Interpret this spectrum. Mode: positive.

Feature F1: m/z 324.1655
(83.0495 316) (C5H7O+); (85.0287 285) (C4H5O2+); (97.0286 207) (C5H5O2+); (99.0442 282) (C5H7O2+); (111.0443 269) (C6H7O2+); (113.0600 225) (C6H9O2+); (126.0550 199) (C6H8NO2+); (127.0392 579) (C6H7O3+); (138.0551 186) (C7H8NO2+); (151.0398 203) (C8H7O3+); (169.0501 304) (C8H9O4+); (179.0342 178); (183.0654 358); (229.0704 201) (C10H13O6+ (loss of C3H13NO2)); (257.1017 175) (C12H17O6+ (loss of CH9NO2)); (278.1003 238); (279.1347 363); (292.1405 331); (306.1000 301); (306.1426 356); (307.0923 185); (307.1283 999)
Call: Tentative composition C13H26NO8+. This ion alone may not settle the call. tR 121 s.

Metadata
Source given for the study: Ocean Environmental Samples
Instrument: Q Exactive
Method: Q Exactive
Project: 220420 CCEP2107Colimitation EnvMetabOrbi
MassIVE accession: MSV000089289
